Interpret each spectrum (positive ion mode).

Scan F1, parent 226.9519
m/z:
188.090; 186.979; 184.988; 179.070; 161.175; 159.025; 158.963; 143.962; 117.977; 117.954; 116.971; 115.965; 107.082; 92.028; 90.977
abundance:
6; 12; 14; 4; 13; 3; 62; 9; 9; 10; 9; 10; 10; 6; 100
Reads as inorganic or metal-containing ion. Confidence 0.80. RT 9.8 min.

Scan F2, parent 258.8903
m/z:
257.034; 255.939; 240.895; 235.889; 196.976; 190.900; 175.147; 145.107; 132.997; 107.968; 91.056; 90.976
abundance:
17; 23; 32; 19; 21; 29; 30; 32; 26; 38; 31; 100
Best ion formula, uncertain: C7H3Cl4O2+. A better scan would help confirm this. Some main peaks are unassigned, so the spectrum may be mixed. RT 9.8 min.

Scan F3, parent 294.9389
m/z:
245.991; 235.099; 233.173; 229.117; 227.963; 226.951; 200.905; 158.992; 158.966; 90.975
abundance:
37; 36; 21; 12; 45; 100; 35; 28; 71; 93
Reads as salt cluster ion (C4O4F6Na3+). Confidence 0.97. RT 9.8 min.

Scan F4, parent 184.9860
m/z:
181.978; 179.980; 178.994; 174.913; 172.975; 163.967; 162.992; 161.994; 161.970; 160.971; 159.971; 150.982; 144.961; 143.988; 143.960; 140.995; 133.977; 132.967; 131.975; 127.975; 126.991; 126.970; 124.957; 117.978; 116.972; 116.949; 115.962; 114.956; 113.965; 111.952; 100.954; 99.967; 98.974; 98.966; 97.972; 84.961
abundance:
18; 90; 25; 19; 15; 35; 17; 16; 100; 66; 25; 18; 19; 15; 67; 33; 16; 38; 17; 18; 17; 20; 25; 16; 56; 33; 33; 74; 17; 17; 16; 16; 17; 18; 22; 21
Reads as inorganic or metal-containing ion. A better scan would help confirm this. Confidence 0.78. RT 10.0 min.

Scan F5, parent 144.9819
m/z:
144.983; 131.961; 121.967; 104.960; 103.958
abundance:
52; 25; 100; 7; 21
Reads as inorganic or metal-containing ion. Confidence 0.80. RT 9.9 min.

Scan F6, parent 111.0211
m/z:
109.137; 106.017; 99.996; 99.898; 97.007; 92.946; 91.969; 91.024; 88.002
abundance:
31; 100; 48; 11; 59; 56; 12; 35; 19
Best ion formula, uncertain: C2H8O3P+. A better scan would help confirm this. Some main peaks are unassigned, so the spectrum may be mixed. RT 9.7 min.

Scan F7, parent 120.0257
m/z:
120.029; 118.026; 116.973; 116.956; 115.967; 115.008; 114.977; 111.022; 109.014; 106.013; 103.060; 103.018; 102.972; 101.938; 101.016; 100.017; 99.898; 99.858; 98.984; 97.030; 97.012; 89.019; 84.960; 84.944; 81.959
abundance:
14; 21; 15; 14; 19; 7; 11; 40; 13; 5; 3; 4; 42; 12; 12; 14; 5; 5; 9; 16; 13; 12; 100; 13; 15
Reads as inorganic or metal-containing ion. A better scan would help confirm this. Confidence 0.78. RT 10.0 min.

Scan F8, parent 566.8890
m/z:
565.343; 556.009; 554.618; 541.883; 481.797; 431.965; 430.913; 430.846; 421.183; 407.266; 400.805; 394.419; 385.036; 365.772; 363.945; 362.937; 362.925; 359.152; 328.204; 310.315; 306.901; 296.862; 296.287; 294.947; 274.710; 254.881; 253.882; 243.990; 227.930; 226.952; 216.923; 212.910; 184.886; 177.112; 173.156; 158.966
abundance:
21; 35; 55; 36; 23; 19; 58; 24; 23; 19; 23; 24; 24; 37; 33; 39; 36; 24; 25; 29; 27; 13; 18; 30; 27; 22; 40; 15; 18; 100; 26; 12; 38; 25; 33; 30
Reads as inorganic or metal-containing ion. A better scan would help confirm this. Confidence 0.78. RT 10.0 min.

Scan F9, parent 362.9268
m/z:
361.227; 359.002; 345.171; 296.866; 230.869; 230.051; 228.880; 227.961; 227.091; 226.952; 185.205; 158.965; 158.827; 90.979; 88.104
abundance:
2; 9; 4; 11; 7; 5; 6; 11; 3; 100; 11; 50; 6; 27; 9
Reads as inorganic or metal-containing ion. Confidence 0.80. RT 9.9 min.

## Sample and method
Organism or sample type: Homo sapiens
Acquired on: maXis
Method: C18 positive ESI, maXis Q-TOF
Time: week 9
Treatment: personal products resumed
Material: skin swab, Armpit
Clinical group: healthy
Study: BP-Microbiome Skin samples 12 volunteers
